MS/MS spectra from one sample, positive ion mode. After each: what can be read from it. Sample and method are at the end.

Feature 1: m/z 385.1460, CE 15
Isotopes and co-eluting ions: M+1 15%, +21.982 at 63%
strong (>30%): 209.115 [C10H18NaO3+]
medium (5-30%): 185.044 [C8H9O5+] 210.121 211.006 [C3H8NaO9+] 213.081 221.088 281.095 302.802 344.022 385.141
weak (<5%): 132.012 190.162 211.133 [C12H19O3+] 347.175
Best ion formula, uncertain: C16H26NaO9+. Confidence 0.56. RT 3.1 min.

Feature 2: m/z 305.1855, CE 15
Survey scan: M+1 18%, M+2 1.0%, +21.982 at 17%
strong (>30%): 138.093 [C8H12NO+] 180.102 [C10H14NO2+]
medium (5-30%): 106.065 [C7H8N+] 108.079 120.080 [C8H10N+] 122.101 137.074 170.123 181.107 182.092 205.866 209.870 228.886 254.922
Composition C17H25N2O3+; not identified further. This scan alone may not settle the call. Confidence 0.95. RT 3.7 min.

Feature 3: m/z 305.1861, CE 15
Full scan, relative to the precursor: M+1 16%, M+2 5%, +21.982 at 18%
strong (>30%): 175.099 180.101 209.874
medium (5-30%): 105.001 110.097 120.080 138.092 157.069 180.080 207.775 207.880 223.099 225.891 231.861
Best ion formula, uncertain: C17H25N2O3+. Another ion of the same compound would help confirm this. Much of the strong signal is not assigned to this ion. RT 3.9 min.

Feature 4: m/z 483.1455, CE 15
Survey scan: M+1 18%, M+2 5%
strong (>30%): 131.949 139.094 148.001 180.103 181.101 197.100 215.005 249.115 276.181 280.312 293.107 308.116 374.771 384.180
Best ion formula, uncertain: C20H28NaO12+. This scan alone may not settle the call. RT 4.0 min.

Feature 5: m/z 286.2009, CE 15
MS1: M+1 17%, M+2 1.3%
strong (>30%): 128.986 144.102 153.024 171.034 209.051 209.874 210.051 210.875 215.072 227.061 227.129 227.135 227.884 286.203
Neutral losses: C3H9N to 227.129. RT 4.2 min.

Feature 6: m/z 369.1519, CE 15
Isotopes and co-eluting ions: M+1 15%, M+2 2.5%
strong (>30%): 193.120 [C10H18NaO2+] 369.152 [C16H26NaO8+ precursor]
medium (5-30%): 107.086 [C8H11+] 199.019 199.025 [C8H7O6+] 217.032 [C6H10NaO7+]
weak (<5%): 105.069 128.002 155.001 179.145 194.125 275.735 323.151 348.259
Best ion formula, uncertain: C16H26NaO8+. Confidence 0.84. RT 4.3 min.

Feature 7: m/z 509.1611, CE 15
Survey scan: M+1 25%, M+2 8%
strong (>30%): 333.130 [C16H22NaO6+]
medium (5-30%): 140.068 333.747 334.133 337.146
weak (<5%): 123.044 179.013 254.096 274.152 349.097 368.716 371.970 449.512 509.156
Best ion formula, uncertain: C22H30NaO12+. Confidence 0.67. RT 4.4 min.

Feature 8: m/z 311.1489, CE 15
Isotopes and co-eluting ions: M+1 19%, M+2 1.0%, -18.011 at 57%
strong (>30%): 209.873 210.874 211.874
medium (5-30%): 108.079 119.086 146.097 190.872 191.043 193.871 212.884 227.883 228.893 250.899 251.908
Best ion formula, uncertain: C16H23O6+. This scan alone may not settle the call. Much of the strong signal is not assigned to this ion. RT 4.6 min.

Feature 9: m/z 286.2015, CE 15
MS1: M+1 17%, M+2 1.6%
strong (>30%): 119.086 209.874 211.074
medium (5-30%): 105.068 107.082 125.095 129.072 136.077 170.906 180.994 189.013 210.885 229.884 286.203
Composition C15H28NO4+; not identified further. This scan alone may not settle the call. Much of the strong signal is not assigned to this ion. RT 4.7 min.

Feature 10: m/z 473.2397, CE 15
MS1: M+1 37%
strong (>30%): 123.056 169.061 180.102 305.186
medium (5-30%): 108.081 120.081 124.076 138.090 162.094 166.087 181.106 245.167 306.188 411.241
By mass alone: 120.081 C8H10N+, 108.081 C7H10N+. RT 4.7 min.

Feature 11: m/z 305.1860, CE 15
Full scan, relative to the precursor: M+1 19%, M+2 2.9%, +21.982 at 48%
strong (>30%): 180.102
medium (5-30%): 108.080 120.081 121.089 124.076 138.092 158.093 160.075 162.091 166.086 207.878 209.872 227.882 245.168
Candidate ion formulas, none certain: C17H25N2O3+, score 0.39. By mass alone: 120.081 C8H10N+. RT 4.8 min.

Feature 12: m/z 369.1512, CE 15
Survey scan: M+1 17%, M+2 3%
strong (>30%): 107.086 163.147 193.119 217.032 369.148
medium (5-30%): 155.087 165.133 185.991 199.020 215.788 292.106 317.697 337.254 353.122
Best ion formula, uncertain: C16H26NaO8+. RT 4.8 min.

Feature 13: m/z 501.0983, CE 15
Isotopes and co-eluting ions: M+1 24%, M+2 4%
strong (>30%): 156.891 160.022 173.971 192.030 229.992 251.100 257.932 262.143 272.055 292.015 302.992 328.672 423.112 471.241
Composition C22H22NaO12+; not identified further. This scan alone may not settle the call. Much of the strong signal is not assigned to this ion. RT 5.0 min.

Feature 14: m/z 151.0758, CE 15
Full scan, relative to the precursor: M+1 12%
strong (>30%): 121.064 [C8H9O+ (CH2O lost)] 123.082 [C8H11O+ (CO lost)] 151.077 [C9H11O2+ precursor]
Best ion formula, uncertain: C9H11O2+. This scan alone may not settle the call. Confidence 0.85. RT 5.0 min.
Chance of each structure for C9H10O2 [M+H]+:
5-methyl-7H-cyclohepta[d][1,3]dioxole, CC1=CCC=C2OCOC2=C1 20%
2-(4-methoxyphenyl)acetaldehyde, COc1ccc(CC=O)cc1 3%
5-methyl-8H-cyclohepta[d][1,3]dioxole, CC1=CC2=C(CC=C1)OCO2 3%
something else 74%

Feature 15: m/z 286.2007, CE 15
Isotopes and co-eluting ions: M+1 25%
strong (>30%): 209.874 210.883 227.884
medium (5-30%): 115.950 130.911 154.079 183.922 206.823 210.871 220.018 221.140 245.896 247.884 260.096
Composition C15H28NO4+; not identified further. This scan alone may not settle the call. Much of the strong signal is not assigned to this ion. RT 5.2 min.

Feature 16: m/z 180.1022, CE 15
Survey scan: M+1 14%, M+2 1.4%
strong (>30%): 120.080 [C8H10N+ (C2H4O2 lost)] 165.074
medium (5-30%): 103.052 104.050 [C7H6N+ (C3H8O2 lost)] 107.027 107.073 110.098 121.090 140.958 149.039 159.009 164.063 164.070 [C9H10NO2+ (CH4 lost)] 177.069
Likely formula C10H13NO2 ([M+H]+, ion C10H14NO2+). Confidence 0.87. RT 5.6 min.

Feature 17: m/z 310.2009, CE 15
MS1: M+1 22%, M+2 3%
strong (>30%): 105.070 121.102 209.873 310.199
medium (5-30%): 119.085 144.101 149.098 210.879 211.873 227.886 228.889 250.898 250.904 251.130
Best ion formula, uncertain: C17H28NO4+. RT 5.7 min.

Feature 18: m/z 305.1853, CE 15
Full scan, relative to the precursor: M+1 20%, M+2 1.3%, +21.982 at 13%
strong (>30%): 120.080 [C8H10N+] 180.102 [C10H14NO2+] 209.875 245.164 [C15H21N2O+ (C2H4O2 lost)]
medium (5-30%): 118.915 121.091 124.076 [C7H10NO+] 135.088 138.092 [C8H12NO+] 172.113 [C12H14N+] 181.108 186.133 207.875 217.136 [C13H17N2O+ (C4H8O2 lost)]
Composition C17H25N2O3+; not identified further. This scan alone may not settle the call. Confidence 0.96. RT 5.7 min.

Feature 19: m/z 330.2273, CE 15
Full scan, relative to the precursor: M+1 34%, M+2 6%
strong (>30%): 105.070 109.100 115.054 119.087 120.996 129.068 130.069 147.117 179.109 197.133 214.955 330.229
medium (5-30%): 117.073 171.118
Best ion formula, uncertain: C17H32NO5+. This scan alone may not settle the call. Much of the strong signal is not assigned to this ion. RT 6.0 min.

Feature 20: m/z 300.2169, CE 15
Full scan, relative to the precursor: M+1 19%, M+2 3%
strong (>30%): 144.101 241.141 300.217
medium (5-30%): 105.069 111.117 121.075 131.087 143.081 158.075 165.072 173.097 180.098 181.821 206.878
By mass alone: 111.117 C8H15+. RT 6.1 min.

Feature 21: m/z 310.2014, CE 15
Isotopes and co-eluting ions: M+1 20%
strong (>30%): 105.071 [C8H9+] 107.049 [C7H7O+] 121.102 [C9H13+] 129.070 [C10H9+] 131.085 [C10H11+] 144.102 [C7H14NO2+] 145.101 [C11H13+] 149.097 [C10H13O+] 157.102 [C12H13+] 159.117 [C12H15+] 169.101 [C13H13+] 183.117 [C14H15+] 254.202 310.203 [C17H28NO4+ precursor]
Best ion formula, uncertain: C17H28NO4+. Confidence 0.80. RT 6.2 min.

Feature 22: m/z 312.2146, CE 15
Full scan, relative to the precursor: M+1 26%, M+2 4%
strong (>30%): 105.071 [C8H9+] 121.101 [C9H13+] 131.086 [C10H11+] 132.090 133.101 [C10H13+] 137.097 [C9H13O+] 144.103 [C7H14NO2+] 145.106 312.219 [C17H30NO4+ precursor]
medium (5-30%): 107.049 [C7H7O+] 109.101 [C8H13+] 143.085 [C11H11+] 165.091 [C10H13O2+] 167.086 [C13H11+]
Best ion formula, uncertain: C17H30NO4+. This scan alone may not settle the call. Confidence 0.76. RT 6.3 min.

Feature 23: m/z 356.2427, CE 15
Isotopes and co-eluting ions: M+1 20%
strong (>30%): 105.070 [C8H9+] 108.132 119.085 [C9H11+] 144.102 [C7H14NO2+] 157.103 161.133 [C12H17+] 179.144 [C12H19O+] 273.065
medium (5-30%): 107.085 [C8H11+] 137.132 [C10H17+] 159.118 [C12H15+] 171.115 227.178 [C17H23+] 233.121
Best ion formula, uncertain: C19H34NO5+. Confidence 0.58. RT 6.3 min.

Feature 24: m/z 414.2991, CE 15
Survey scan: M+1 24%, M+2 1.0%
strong (>30%): 105.070 [C8H9+] 107.085 [C8H11+] 119.086 [C9H11+] 133.100 [C10H13+] 135.116 [C10H15+] 147.117 [C11H15+] 149.133 [C11H17+] 159.117 [C12H15+] 227.179 [C17H23+] 239.162 239.180 [C18H23+] 321.258 [C24H33+ (C2H7NO3 lost)] 339.266 [C24H35O+ (C2H5NO2 lost)] 414.302 [C26H40NO3+ precursor]
Best ion formula, uncertain: C26H40NO3+. Confidence 0.85. RT 6.9 min.

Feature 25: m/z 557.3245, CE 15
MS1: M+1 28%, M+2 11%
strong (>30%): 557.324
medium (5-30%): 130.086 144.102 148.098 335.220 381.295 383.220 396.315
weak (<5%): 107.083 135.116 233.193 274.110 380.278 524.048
Neutral losses: C6H8O6 to 381.295. RT 7.4 min.

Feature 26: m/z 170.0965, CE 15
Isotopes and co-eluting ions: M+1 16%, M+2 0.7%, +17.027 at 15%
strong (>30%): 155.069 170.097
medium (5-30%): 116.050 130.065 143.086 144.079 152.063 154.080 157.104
Best ion formula, uncertain: C12H12N+. RT 9.7 min.

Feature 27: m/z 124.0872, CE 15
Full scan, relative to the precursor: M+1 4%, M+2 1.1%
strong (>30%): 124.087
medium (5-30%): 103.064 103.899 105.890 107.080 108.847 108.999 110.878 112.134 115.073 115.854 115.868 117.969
Composition C6H10N3+; not identified further. This scan alone may not settle the call. Much of the strong signal is not assigned to this ion. RT 10.3 min.

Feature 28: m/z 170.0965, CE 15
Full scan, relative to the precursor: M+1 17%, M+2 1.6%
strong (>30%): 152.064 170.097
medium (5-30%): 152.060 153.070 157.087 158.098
Best ion formula, uncertain: C12H12N+. This scan alone may not settle the call. RT 10.3 min.

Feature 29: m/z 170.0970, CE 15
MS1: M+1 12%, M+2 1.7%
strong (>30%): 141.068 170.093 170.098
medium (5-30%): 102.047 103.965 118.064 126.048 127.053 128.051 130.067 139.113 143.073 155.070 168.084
Best ion formula, uncertain: C12H12N+. RT 10.6 min.

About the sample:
Instrument: Waters SYNAPT G2-S
